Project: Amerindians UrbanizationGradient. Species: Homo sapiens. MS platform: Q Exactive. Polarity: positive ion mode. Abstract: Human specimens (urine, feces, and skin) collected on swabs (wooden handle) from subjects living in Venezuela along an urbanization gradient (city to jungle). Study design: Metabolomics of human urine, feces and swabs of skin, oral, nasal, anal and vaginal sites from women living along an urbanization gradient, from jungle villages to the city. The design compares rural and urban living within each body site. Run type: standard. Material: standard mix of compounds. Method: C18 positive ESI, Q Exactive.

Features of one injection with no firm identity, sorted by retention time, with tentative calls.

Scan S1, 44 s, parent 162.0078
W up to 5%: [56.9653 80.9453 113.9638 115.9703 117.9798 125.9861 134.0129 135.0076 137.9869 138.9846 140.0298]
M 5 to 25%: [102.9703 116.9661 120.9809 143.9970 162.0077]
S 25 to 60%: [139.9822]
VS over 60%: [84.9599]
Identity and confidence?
Reads as inorganic or metal-containing ion. Confidence 0.80.

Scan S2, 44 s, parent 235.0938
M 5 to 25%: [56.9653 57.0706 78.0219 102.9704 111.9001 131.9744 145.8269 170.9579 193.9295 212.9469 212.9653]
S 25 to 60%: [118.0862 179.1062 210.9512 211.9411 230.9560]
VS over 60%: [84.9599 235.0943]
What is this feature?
Best ion formula, uncertain: C11H16NaO4+. This ion alone may not settle the call.

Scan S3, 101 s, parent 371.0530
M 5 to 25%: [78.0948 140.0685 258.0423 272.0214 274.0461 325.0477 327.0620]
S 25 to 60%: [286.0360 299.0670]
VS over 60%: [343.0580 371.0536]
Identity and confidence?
Precursor loses CO to 343.0580. Candidate ion formulas, none certain: C12H16N2NaO8S+ (94% of fragment height); C18H15N2O3S2+ (86% of fragment height). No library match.

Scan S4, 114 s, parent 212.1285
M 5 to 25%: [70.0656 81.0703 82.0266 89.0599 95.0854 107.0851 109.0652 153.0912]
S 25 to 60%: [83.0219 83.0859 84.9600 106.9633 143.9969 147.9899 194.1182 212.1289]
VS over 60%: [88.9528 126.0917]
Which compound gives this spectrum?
Best ion formula, uncertain: C11H18NO3+.

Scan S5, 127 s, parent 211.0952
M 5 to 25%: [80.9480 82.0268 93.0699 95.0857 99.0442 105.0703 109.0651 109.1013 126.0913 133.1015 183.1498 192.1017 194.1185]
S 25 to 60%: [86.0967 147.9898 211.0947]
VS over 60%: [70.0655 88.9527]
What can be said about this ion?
By mass alone: 133.1015 C10H13+, 109.1013 C8H13+, 109.0651 C7H9O+, 105.0703 C8H9+, 99.0442 C5H7O2+, 95.0857 C7H11+, 93.0699 C7H9+, 70.0655 C4H8N+. Often a marker: 70.0655 (proline immonium); isomers are possible. No confident formula. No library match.

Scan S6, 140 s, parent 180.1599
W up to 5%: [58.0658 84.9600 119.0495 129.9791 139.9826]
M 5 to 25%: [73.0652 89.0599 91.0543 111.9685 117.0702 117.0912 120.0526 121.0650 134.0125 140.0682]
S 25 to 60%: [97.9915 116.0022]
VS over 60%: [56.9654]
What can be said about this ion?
Best ion formula, uncertain: C8H22NO3+. This ion alone may not settle the call. Much of the strong signal is not assigned to this ion.

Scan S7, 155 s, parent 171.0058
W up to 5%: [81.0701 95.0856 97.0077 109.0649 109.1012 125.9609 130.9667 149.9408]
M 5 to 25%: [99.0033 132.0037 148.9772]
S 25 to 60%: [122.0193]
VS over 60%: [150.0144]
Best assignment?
Best ion formula, uncertain: C8H4NaO3+. This ion alone may not settle the call. Much of the strong signal is not assigned to this ion.

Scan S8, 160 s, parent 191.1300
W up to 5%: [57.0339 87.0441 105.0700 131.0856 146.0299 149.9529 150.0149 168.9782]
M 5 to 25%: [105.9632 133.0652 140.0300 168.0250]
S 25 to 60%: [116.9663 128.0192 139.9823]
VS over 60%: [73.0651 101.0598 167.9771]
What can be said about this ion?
By mass alone: 73.0651 C4H9O+. No confident formula. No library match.

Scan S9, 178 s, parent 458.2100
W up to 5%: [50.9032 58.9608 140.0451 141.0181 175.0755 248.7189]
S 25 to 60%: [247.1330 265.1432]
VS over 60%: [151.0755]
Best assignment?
Candidate ion formulas, none certain: C24H32N3O4S+ (86% of fragment height). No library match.

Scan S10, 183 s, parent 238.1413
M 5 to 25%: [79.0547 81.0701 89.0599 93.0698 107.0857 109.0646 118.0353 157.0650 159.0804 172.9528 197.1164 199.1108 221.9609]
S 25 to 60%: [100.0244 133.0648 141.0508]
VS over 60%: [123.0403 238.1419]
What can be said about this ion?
The ion is C11H21NNaO3+. This ion alone may not settle the call.

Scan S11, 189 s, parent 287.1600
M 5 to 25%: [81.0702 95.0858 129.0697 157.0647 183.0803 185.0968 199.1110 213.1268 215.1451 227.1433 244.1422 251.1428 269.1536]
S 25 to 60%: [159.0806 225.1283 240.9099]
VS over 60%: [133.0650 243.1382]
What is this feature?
By mass alone: 95.0858 C7H11+, 81.0702 C6H9+. No confident formula. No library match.

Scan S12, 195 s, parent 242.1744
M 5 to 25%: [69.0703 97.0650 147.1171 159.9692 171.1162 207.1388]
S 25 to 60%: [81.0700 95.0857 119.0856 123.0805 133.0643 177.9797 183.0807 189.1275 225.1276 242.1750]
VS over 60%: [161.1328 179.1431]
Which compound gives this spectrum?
Best ion formula, uncertain: C13H24NO3+. Confidence 0.83.
Fragment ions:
- m/z 242.1750 precursor
- m/z 207.1388 C13H19O2+ loss of H2O + NH3
- m/z 189.1275 C13H17O+ loss of 2 H2O + NH3
- m/z 179.1431 C12H19O+ loss of CH5NO2
- m/z 171.1162 C13H15+ loss of H9NO3
- m/z 161.1328 C12H17+ loss of CH7NO3
- m/z 147.1171 C11H15+ loss of C2H9NO3
- m/z 133.0643 C9H9O+ loss of C4H15NO2
- m/z 123.0805 C8H11O+ loss of C5H13NO2
- m/z 119.0856 C9H11+ loss of C4H13NO3
- m/z 97.0650 C6H9O+ loss of C7H15NO2
- m/z 95.0857 C7H11+ loss of C6H13NO3
- m/z 81.0700 C6H9+ loss of C7H15NO3
- m/z 69.0703 C5H9+ loss of C8H15NO3

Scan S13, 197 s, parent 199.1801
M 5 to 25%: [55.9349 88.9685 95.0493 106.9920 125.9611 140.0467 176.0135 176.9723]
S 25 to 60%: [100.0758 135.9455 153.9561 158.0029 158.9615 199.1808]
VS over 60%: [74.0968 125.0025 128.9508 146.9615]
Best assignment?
Best ion formula, uncertain: C11H23N2O+. This ion alone may not settle the call. Much of the strong signal is not assigned to this ion.

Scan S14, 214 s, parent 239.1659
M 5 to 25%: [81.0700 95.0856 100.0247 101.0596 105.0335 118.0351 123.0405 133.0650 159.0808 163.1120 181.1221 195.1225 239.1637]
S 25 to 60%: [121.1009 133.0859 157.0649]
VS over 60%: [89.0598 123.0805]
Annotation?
C14H23O3+; most likely C14H22O3 as [M+H]+. No structure assigned. Confidence 0.79.
Fragment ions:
- m/z 239.1637 precursor
- m/z 181.1221 C11H17O2+ loss of C3H6O
- m/z 163.1120 C11H15O+ loss of C3H8O2
- m/z 159.0808 C11H11O+ loss of C3H12O2
- m/z 123.0805 C8H11O+ loss of C6H12O2
- m/z 121.1009 C9H13+ loss of C5H10O3
- m/z 105.0335 C7H5O+ loss of C7H18O2
- m/z 101.0596 C5H9O2+ loss of C9H14O
- m/z 95.0856 C7H11+ loss of C7H12O3
- m/z 81.0700 C6H9+ loss of C8H14O3

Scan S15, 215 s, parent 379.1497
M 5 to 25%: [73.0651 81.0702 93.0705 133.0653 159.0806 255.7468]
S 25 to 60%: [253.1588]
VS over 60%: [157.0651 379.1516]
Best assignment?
By mass alone: 93.0705 C7H9+, 81.0702 C6H9+, 73.0651 C4H9O+. No confident formula. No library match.

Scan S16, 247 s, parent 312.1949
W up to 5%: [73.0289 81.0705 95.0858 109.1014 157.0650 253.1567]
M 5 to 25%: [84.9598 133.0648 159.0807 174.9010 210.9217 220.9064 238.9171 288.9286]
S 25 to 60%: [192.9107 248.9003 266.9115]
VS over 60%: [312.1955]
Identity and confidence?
By mass alone: 109.1014 C8H13+, 95.0858 C7H11+. No confident formula. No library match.

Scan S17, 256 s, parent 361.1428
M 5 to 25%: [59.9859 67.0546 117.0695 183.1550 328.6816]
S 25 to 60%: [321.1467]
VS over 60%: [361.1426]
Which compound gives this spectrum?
By mass alone: 117.0695 C9H9+, 67.0546 C5H7+. No confident formula. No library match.

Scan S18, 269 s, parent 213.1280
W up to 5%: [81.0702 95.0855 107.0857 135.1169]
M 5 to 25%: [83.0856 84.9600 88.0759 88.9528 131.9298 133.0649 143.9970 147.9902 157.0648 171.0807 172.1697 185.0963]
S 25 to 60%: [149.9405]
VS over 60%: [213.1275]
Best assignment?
Precursor loses C2H4 to 185.0963, C3H6 to 171.0807, C4H8 to 157.0648. By mass alone: 135.1169 C10H15+, 107.0857 C8H11+, 95.0855 C7H11+, 81.0702 C6H9+. No confident formula. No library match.

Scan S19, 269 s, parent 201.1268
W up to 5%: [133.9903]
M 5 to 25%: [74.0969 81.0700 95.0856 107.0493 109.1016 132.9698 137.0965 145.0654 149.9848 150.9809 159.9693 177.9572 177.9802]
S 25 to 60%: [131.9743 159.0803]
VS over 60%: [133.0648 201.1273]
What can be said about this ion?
Precursor loses C3H6 to 159.0803, C4H8 to 145.0654, C5H8 to 133.0648. By mass alone: 137.0965 C9H13O+, 109.1016 C8H13+, 107.0493 C7H7O+, 95.0856 C7H11+, 81.0700 C6H9+. No confident formula. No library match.

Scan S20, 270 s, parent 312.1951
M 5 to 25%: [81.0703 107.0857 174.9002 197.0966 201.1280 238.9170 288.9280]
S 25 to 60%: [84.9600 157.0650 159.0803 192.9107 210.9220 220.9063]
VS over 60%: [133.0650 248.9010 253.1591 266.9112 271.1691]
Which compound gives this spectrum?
By mass alone: 107.0857 C8H11+, 81.0703 C6H9+. No confident formula. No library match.

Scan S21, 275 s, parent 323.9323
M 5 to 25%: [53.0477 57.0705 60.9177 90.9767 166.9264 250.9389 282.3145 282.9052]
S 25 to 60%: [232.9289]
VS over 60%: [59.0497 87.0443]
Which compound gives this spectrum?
By mass alone: 87.0443 C4H7O2+, 59.0497 C3H7O+, 57.0705 C4H9+. No confident formula. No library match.

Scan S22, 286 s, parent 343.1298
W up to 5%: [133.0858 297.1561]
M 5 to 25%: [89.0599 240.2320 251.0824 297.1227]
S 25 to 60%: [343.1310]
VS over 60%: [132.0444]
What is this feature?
Candidate ion formulas, none certain: C18H19N2O5+ (79% of fragment height). Top candidate: [M+H]+ of C18H18N2O5. Assuming C18H19N2O5+: assigned ions: 297.1227 C17H17N2O3+, 251.0824 C15H11N2O2+, 132.0444 C8H6NO+. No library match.

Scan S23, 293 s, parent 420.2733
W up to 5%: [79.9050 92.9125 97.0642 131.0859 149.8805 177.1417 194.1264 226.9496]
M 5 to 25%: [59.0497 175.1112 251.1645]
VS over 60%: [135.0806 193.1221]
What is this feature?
Likely CC(O)COc1ccc(C(C)(C)c2ccc(OCC(C)OCC(C)O)cc2)cc1 (C24H34O5, [M+NH4]+). Confidence 0.71.
Fragment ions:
- m/z 251.1645 C15H23O3+ loss of C9H15NO2
- m/z 193.1221 C12H17O2+
- m/z 175.1112 C12H15O+
- m/z 135.0806 C9H11O+
- m/z 131.0859 C10H11+
- m/z 59.0497 C3H7O+
Structure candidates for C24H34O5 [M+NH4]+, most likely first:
- 0.71 CC(O)COc1ccc(C(C)(C)c2ccc(OCC(C)OCC(C)O)cc2)cc1
- 0.29 something else

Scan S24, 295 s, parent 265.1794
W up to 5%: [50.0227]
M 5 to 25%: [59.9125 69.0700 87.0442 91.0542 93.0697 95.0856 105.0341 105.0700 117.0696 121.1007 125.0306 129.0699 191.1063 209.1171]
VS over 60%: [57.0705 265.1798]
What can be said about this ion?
C16H25O3+; most likely C16H24O3 as [M+H]+. No structure assigned. Confidence 0.70.
Fragment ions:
- m/z 265.1798 precursor
- m/z 209.1171 C12H17O3+ loss of C4H8
- m/z 191.1063 C12H15O2+ loss of C4H10O
- m/z 129.0699 C10H9+ loss of C6H16O3
- m/z 121.1007 C9H13+ loss of C7H12O3
- m/z 117.0696 C9H9+ loss of C7H16O3
- m/z 105.0700 C8H9+ loss of C8H16O3
- m/z 105.0341 C7H5O+ loss of C9H20O2
- m/z 95.0856 C7H11+ loss of C9H14O3
- m/z 93.0697 C7H9+ loss of C9H16O3
- m/z 91.0542 C7H7+ loss of C9H18O3
- m/z 87.0442 C4H7O2+ loss of C12H18O
- m/z 69.0700 C5H9+ loss of C11H16O3
- m/z 57.0705 C4H9+

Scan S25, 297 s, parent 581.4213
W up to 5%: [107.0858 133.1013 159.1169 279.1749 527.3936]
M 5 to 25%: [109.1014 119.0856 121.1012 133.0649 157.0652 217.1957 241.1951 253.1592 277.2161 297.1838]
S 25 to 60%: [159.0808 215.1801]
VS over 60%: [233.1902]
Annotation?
Candidate ion formulas, none certain: C37H57O5+ (91% of fragment height). Assuming C37H57O5+: assigned ions: 279.1749 C20H23O+, 277.2161 C18H29O2+, 253.1592 C18H21O+, 241.1951 C18H25+, 233.1902 C16H25O+, 217.1957 C16H25+, 215.1801 C16H23+, 159.0808 C11H11O+, 157.0652 C11H9O+, 133.0649 C9H9O+, 121.1012 C9H13+, 119.0856 C9H11+, 109.1014 C8H13+, 107.0858 C8H11+. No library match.
